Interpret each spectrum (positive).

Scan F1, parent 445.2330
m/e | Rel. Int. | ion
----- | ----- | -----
137.0598 | 999 | C8H9O2+
72.0809 | 653 | C4H10N+
250.1439 | 579 | C14H20NO3+ (loss of C10H13NO3)
267.1706 | 439 | C14H23N2O3+ (loss of C10H10O3)
445.2322 | 384 | C24H33N2O6+ precursor
165.0911 | 211 | C10H13O2+
179.0704 | 155 | C10H11O3+
59.0494 | 102 | C3H7O+
69.0701 | 71 | C5H9+
81.0698 | 64 | C6H9+
149.0961 | 63 | C10H13O+
55.0546 | 49 | C4H7+
427.3557 | 43 | 
109.1010 | 42 | C8H13+
151.0751 | 41 | C9H11O2+
107.0853 | 41 | C8H11+
249.1594 | 37 | 
93.0696 | 33 | 
ID: [M+H]+ of C24H32N2O6; best candidate, uncertain: JBIR-94, COc1cc(CCC(=O)NCCCCNC(=O)CCc2ccc(O)c(OC)c2)ccc1O. Likely class: Phenols. Estimated probability 0.66. It comes off at 3.5 min.
Structure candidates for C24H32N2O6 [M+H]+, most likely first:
  JBIR-94, COc1cc(CCC(=O)NCCCCNC(=O)CCc2ccc(O)c(OC)c2)ccc1O, p=66%
  something else, p=34%

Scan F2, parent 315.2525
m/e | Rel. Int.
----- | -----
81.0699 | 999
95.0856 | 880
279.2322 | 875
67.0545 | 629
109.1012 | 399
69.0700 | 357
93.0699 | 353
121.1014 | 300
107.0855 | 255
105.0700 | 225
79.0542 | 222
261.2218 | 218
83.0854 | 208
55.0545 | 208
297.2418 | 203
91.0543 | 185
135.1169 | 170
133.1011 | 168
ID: Precursor loses H2O to 297.2418, 2 H2O to 279.2322, 3 H2O to 261.2218. Small ions: 109.1012 C8H13+, 107.0855 C8H11+, 105.0700 C8H9+, 95.0856 C7H11+, 93.0699 C7H9+, 91.0543 C7H7+, 83.0854 C6H11+, 81.0699 C6H9+, 79.0542 C6H7+, 69.0700 C5H9+, 67.0545 C5H7+, 55.0545 C4H7+. It comes off at 3.5 min.

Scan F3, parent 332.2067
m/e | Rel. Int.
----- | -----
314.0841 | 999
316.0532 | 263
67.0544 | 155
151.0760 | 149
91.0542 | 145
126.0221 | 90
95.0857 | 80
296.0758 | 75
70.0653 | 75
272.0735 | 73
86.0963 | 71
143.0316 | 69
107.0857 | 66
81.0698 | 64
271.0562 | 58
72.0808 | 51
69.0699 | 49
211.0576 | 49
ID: Best ion formula, uncertain: C16H30NO6+. This scan alone may not settle the call. It comes off at 3.6 min.

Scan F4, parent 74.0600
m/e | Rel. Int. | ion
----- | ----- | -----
74.0601 | 999 | C3H8NO+ precursor
56.0498 | 446 | C3H6N+ (loss of H2O)
57.0338 | 85 | C3H5O+ (loss of NH3)
57.0702 | 16 | 
ID: [M+H]+ of C3H7NO; best candidate, uncertain: Aminoacetone, CC(=O)CN. Estimated probability 0.52. It comes off at 3.7 min.
Structure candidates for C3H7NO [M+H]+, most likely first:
  Aminoacetone, CC(=O)CN, p=52%
  something else, p=48%

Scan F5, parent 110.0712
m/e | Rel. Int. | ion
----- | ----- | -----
110.0713 | 999 | C5H8N3+ precursor
87.0041 | 144 | 
69.0449 | 142 | C3H5N2+ (loss of C2H3N)
68.0496 | 75 | C4H6N+ (loss of CH2N2)
77.9987 | 36 | 
83.0603 | 34 | C4H7N2+ (loss of HCN)
93.0448 | 32 | C5H5N2+ (loss of NH3)
82.0651 | 26 | 
96.0093 | 11 | 
72.9372 | 11 | 
92.0496 | 10 | 
56.0497 | 7 | C3H6N+ (loss of C2H2N2)
67.0418 | 7 | 
67.0291 | 6 | C3H3N2+ (loss of C2H5N)
ID: Ion formula C5H8N3+; adduct and structure open. Estimated probability 1.00. It comes off at 3.7 min.

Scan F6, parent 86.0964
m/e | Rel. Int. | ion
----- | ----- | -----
86.0964 | 999 | C5H12N+ precursor
69.0700 | 137 | C5H9+ (loss of NH3)
58.0654 | 72 | C3H8N+ (loss of C2H4)
69.0336 | 47 | 
57.0576 | 26 | 
68.0497 | 19 | 
53.0027 | 15 | 
71.0731 | 15 | 
56.0497 | 9 | C3H6N+ (loss of C2H6)
71.0605 | 8 | 
67.0543 | 7 | 
59.0687 | 7 | 
ID: Ion C5H12N+, likely [M+H]+ of C5H11N; structure open. Estimated probability 0.77. It comes off at 3.7 min.

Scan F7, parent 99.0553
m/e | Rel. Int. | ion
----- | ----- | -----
99.0554 | 999 | C4H7N2O+ precursor
82.0652 | 241 | 
56.0498 | 221 | C3H6N+ (loss of HNCO)
58.0291 | 126 | C2H4NO+ (loss of C2H3N)
81.0448 | 92 | C4H5N2+ (loss of H2O)
58.0655 | 78 | 
57.0451 | 61 | C2H5N2+ (loss of C2H2O)
72.0444 | 55 | C3H6NO+ (loss of HCN)
71.0604 | 33 | C3H7N2+ (loss of CO)
70.0653 | 18 | 
82.0287 | 16 | C4H4NO+ (loss of NH3)
55.0545 | 12 | 
54.0341 | 12 | C3H4N+ (loss of CH3NO)
67.0418 | 10 | 
ID: Ion formula C4H7N2O+; adduct and structure open. Estimated probability 1.00. It comes off at 3.8 min.

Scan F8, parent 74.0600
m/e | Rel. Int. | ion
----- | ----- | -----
74.0601 | 999 | C3H8NO+ precursor
56.0498 | 455 | C3H6N+ (loss of H2O)
57.0338 | 75 | C3H5O+ (loss of NH3)
57.0703 | 21 | 
ID: [M+H]+ of C3H7NO; best candidate, uncertain: Aminoacetone, CC(=O)CN. Estimated probability 0.52. It comes off at 3.9 min.
Structure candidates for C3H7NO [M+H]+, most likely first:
  Aminoacetone, CC(=O)CN, p=52%
  something else, p=48%

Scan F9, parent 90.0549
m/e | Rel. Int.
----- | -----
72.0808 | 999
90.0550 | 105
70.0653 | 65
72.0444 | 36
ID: Ion formula C3H8NO2+; adduct and structure open. Some main peaks are unassigned, so the spectrum may be mixed. It comes off at 3.9 min.

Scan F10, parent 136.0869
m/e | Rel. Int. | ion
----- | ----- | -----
136.0870 | 999 | C7H10N3+ precursor
118.0651 | 342 | 
109.0761 | 337 | C6H9N2+ (loss of HCN)
95.0604 | 250 | C5H7N2+ (loss of C2H3N)
96.0682 | 200 | 
91.0543 | 194 | 
68.0496 | 190 | C4H6N+ (loss of C3H4N2)
109.0108 | 86 | 
94.0651 | 77 | C6H8N+ (loss of CH2N2)
119.0352 | 72 | 
119.0600 | 57 | C7H7N2+ (loss of NH3)
54.0342 | 52 | C3H4N+ (loss of C4H6N2)
93.0447 | 35 | C5H5N2+ (loss of C2H5N)
95.0729 | 33 | 
108.0553 | 30 | C5H6N3+ (loss of C2H4)
94.0401 | 30 | C4H4N3+ (loss of C3H6)
107.0728 | 15 | 
82.0649 | 15 | C5H8N+ (loss of C2H2N2)
ID: Ion formula C7H10N3+; adduct and structure open. Estimated probability 1.00. It comes off at 3.9 min.

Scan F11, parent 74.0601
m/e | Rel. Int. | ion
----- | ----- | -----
74.0601 | 999 | C3H8NO+ precursor
56.0498 | 412 | C3H6N+ (loss of H2O)
57.0338 | 61 | C3H5O+ (loss of NH3)
57.0702 | 16 | 
ID: [M+H]+ of C3H7NO; best candidate, uncertain: Aminoacetone, CC(=O)CN. Estimated probability 0.52. It comes off at 4.0 min.
Structure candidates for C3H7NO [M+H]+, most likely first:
  Aminoacetone, CC(=O)CN, p=52%
  something else, p=48%

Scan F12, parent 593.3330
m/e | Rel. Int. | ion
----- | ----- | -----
180.1020 | 999 | C10H14NO2+
344.1727 | 755 | C19H24N2O4+•
303.1704 | 571 | C17H23N2O3+
343.1654 | 381 | C19H23N2O4+
285.1594 | 250 | C17H21N2O2+
59.0495 | 239 | C3H7O+
124.0757 | 219 | C7H10NO+
468.2471 | 130 | 
164.0708 | 123 | C9H10NO2+
136.0755 | 110 | C8H10NO+
120.0811 | 93 | C8H10N+
271.1436 | 91 | C16H19N2O2+
211.1230 | 83 | C14H15N2+
270.1355 | 80 | 
225.1383 | 74 | C15H17N2+
138.0912 | 74 | C8H12NO+
121.0885 | 57 | 
212.1305 | 54 | 
ID: [M+H]+ of C33H44N4O6; best candidate, uncertain: Urobilinogen, CCC1=C(C)C(Cc2[nH]c(Cc3[nH]c(CC4NC(=O)C(C)=C4CC)c(C)c3CCC(=O)O)c(CCC(=O)O)c2C)NC1=O. Estimated probability 0.69. It comes off at 4.1 min.
Structure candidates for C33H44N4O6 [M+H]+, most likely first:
  Urobilinogen, CCC1=C(C)C(Cc2[nH]c(Cc3[nH]c(CC4NC(=O)C(C)=C4CC)c(C)c3CCC(=O)O)c(CCC(=O)O)c2C)NC1=O, p=69%
  CCC1=C(C)C(Cc2[nH]c(Cc3[nH]c(CC4NC(=O)C(CC)=C4C)c(C)c3CCC(=O)O)c(CCC(=O)O)c2C)NC1=O, p=6%
  something else, p=25%

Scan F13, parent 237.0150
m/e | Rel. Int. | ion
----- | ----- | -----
237.0154 | 999 | C10H9N2OS2+ precursor
177.0117 | 854 | C8H5N2OS+ (loss of C2H4S)
61.0109 | 571 | C2H5S+ (loss of C8H4N2OS)
152.0164 | 242 | C7H6NOS+ (loss of C3H3NS)
86.0059 | 112 | C3H4NS+ (loss of C7H5NOS)
193.9732 | 57 | 
81.0698 | 40 | 
ID: [M+H]+ of C10H8N2OS2; best candidate, uncertain: 2-(4,5-dihydro-1,3-thiazol-2-yl)-1,3-benzothiazol-6-ol, Oc1ccc2nc(C3=NCCS3)sc2c1. Estimated probability 0.53. It comes off at 4.1 min.
Structure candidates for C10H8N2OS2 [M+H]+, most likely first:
  2-(4,5-dihydro-1,3-thiazol-2-yl)-1,3-benzothiazol-6-ol, Oc1ccc2nc(C3=NCCS3)sc2c1, p=53%
  something else, p=47%

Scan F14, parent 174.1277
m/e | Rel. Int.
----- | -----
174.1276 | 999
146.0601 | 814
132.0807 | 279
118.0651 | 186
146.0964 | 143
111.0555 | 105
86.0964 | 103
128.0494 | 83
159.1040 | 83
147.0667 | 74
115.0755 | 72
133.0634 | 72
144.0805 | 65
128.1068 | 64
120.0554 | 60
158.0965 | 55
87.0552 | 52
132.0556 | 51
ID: Ion formula C12H16N+; adduct and structure open. It comes off at 4.2 min.

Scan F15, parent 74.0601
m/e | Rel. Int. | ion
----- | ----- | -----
74.0601 | 999 | C3H8NO+ precursor
56.0498 | 414 | C3H6N+ (loss of H2O)
57.0338 | 57 | C3H5O+ (loss of NH3)
57.0702 | 17 | 
ID: [M+H]+ of C3H7NO; best candidate, uncertain: Aminoacetone, CC(=O)CN. Estimated probability 0.52. It comes off at 4.2 min.
Structure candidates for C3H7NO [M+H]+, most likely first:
  Aminoacetone, CC(=O)CN, p=52%
  something else, p=48%

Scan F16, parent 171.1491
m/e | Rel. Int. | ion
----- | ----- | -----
171.1491 | 999 | C9H19N2O+ precursor
72.0445 | 919 | C3H6NO+ (loss of C6H13N)
89.0709 | 826 | C3H9N2O+ (loss of C6H10)
83.0855 | 208 | C6H11+ (loss of C3H8N2O)
55.0546 | 184 | C4H7+ (loss of C5H12N2O)
84.0444 | 160 | C4H6NO+ (loss of C5H13N)
130.0500 | 128 | 
113.1074 | 98 | C6H13N2+ (loss of C3H6O)
72.0808 | 65 | C4H10N+ (loss of C5H9NO)
154.1337 | 55 | 
111.0917 | 54 | C6H11N2+ (loss of C3H8O)
93.0578 | 45 | 
94.0604 | 35 | 
70.0653 | 32 | 
85.0764 | 31 | 
59.0607 | 29 | 
ID: Ion C9H19N2O+, likely [M+H]+ of C9H18N2O; structure open. Estimated probability 0.88. It comes off at 4.3 min.
Structure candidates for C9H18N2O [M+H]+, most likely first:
  3-Cyclohexyl-1,1-dimethylurea, CN(C)C(=O)NC1CCCCC1, p=27%
  something else, p=73%

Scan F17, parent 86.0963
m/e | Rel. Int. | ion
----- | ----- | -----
86.0964 | 999 | C5H12N+ precursor
58.0654 | 125 | C3H8N+ (loss of C2H4)
69.0700 | 124 | C5H9+ (loss of NH3)
69.0337 | 39 | 
71.0731 | 26 | 
69.0574 | 23 | 
69.0530 | 21 | 
57.0576 | 21 | 
68.0497 | 20 | 
56.0498 | 18 | C3H6N+ (loss of C2H6)
71.0604 | 16 | 
53.0026 | 15 | 
55.0182 | 14 | 
59.0687 | 9 | 
70.0652 | 7 | C4H8N+ (loss of CH4)
67.0543 | 6 | 
ID: Ion C5H12N+, likely [M+H]+ of C5H11N; structure open. Estimated probability 0.79. It comes off at 4.3 min.

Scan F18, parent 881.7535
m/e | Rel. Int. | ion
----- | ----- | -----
881.7537 | 999 | C55H102NaO6+ precursor
117.0910 | 510 | C6H13O2+
81.0699 | 436 | C6H9+
95.0855 | 344 | C7H11+
67.0544 | 337 | C5H7+
87.0441 | 329 | C4H7O2+
115.0754 | 328 | C6H11O2+
175.1333 | 297 | C9H19O3+
69.0700 | 281 | C5H9+
83.0855 | 220 | C6H11+
89.0597 | 220 | 
99.0805 | 211 | C6H11O+
599.5035 | 179 | C39H67O4+
79.0545 | 160 | C6H7+
233.1759 | 158 | 
109.1012 | 151 | C8H13+
93.0700 | 141 | C7H9+
157.1224 | 122 | C9H17O2+
ID: Ion C55H102NaO6+, likely [M+Na]+ of C55H102O6; structure open. This scan alone may not settle the call. Estimated probability 0.79. It comes off at 4.4 min.

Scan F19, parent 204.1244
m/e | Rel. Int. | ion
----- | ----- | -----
204.1247 | 999 | C10H14N5+ precursor
138.0552 | 650 | 
126.0551 | 542 | 
84.0444 | 483 | 
163.0980 | 449 | C8H11N4+ (loss of C2H3N)
144.0655 | 298 | 
122.0713 | 294 | C6H8N3+ (loss of C4H6N2)
95.0604 | 234 | C5H7N2+ (loss of C5H7N3)
162.1030 | 206 | C9H12N3+ (loss of CH2N2)
96.0443 | 200 | 
187.0984 | 196 | C10H11N4+ (loss of NH3)
161.0819 | 175 | C8H9N4+ (loss of C2H5N)
68.0495 | 165 | C4H6N+ (loss of C6H8N4)
136.0874 | 164 | C7H10N3+ (loss of C3H4N2)
56.0498 | 152 | C3H6N+ (loss of C7H8N4)
120.0557 | 151 | C6H6N3+ (loss of C4H8N2)
81.0448 | 148 | C4H5N2+ (loss of C6H9N3)
164.1056 | 143 | C8H12N4+•
ID: Best ion formula, uncertain: C10H14N5+. This scan alone may not settle the call. Estimated probability 0.79. It comes off at 4.4 min.

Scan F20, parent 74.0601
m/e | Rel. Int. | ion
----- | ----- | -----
74.0601 | 999 | C3H8NO+ precursor
56.0498 | 424 | C3H6N+ (loss of H2O)
57.0338 | 56 | C3H5O+ (loss of NH3)
57.0702 | 14 | 
ID: [M+H]+ of C3H7NO; best candidate, uncertain: Aminoacetone, CC(=O)CN. Estimated probability 0.52. It comes off at 4.4 min.
Structure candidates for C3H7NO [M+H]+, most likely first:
  Aminoacetone, CC(=O)CN, p=52%
  something else, p=48%

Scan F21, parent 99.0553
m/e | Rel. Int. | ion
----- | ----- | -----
99.0554 | 999 | C4H7N2O+ precursor
82.0652 | 427 | 
56.0498 | 338 | C3H6N+ (loss of HNCO)
58.0291 | 151 | C2H4NO+ (loss of C2H3N)
58.0655 | 147 | 
72.0445 | 87 | C3H6NO+ (loss of HCN)
81.0448 | 66 | C4H5N2+ (loss of H2O)
57.0451 | 56 | C2H5N2+ (loss of C2H2O)
71.0605 | 42 | C3H7N2+ (loss of CO)
82.0288 | 22 | C4H4NO+ (loss of NH3)
54.0342 | 22 | C3H4N+ (loss of CH3NO)
55.0545 | 19 | 
70.0652 | 18 | 
ID: Ion formula C4H7N2O+; adduct and structure open. Estimated probability 1.00. It comes off at 4.4 min.

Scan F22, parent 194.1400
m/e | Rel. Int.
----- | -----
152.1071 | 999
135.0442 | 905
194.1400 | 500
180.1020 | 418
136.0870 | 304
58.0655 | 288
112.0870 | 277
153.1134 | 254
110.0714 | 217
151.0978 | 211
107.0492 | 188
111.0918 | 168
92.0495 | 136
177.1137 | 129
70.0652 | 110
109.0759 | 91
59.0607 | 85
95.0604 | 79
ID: Best ion formula, uncertain: C9H16N5+. It comes off at 4.4 min.

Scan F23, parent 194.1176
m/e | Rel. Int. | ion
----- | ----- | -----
194.1179 | 999 | C11H16NO2+ precursor
135.0441 | 716 | C8H7O2+ (loss of C3H9N)
152.1070 | 716 | C9H14NO+ (loss of C2H2O)
180.1020 | 310 | C10H14NO2+ (loss of CH2)
136.0870 | 240 | 
58.0654 | 214 | C3H8N+ (loss of C8H8O2)
112.0869 | 205 | 
111.0918 | 175 | 
110.0713 | 173 | 
153.1134 | 168 | 
151.0977 | 165 | 
107.0492 | 139 | C7H7O+ (loss of C4H9NO)
177.1134 | 117 | 
92.0495 | 98 | C6H6N+ (loss of C5H10O2)
70.0652 | 86 | C4H8N+ (loss of C7H8O2)
109.0762 | 82 | 
83.0604 | 69 | 
95.0604 | 68 | 
ID: Ion C11H16NO2+, likely [M+H]+ of C11H15NO2; structure open. Estimated probability 0.85. It comes off at 4.4 min.

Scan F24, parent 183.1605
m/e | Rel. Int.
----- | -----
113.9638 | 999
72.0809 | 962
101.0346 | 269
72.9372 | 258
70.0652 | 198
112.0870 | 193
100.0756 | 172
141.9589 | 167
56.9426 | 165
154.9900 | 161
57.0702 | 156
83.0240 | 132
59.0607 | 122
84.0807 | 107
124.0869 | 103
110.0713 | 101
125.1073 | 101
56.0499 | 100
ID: Best ion formula, uncertain: C9H19N4+. It comes off at 4.5 min.

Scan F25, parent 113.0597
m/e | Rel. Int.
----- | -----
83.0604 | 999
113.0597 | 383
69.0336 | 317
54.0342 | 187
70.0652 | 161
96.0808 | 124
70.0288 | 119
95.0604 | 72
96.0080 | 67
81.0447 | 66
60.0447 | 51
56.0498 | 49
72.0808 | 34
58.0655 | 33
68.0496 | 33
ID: Small ions: 83.0604 C4H7N2+, 81.0447 C4H5N2+, 70.0288 C3H4NO+, 69.0336 C4H5O+, 54.0342 C3H4N+. It comes off at 4.5 min.

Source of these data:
Source: Mus musculus
Acquired on: Q Exactive
Method: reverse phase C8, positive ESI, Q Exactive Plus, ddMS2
Treatment: Trypanosoma cruzi infection
Material: colon contents
Time: 89 days post infection
Dataset: Mice GIMap Large-Intestine Positive
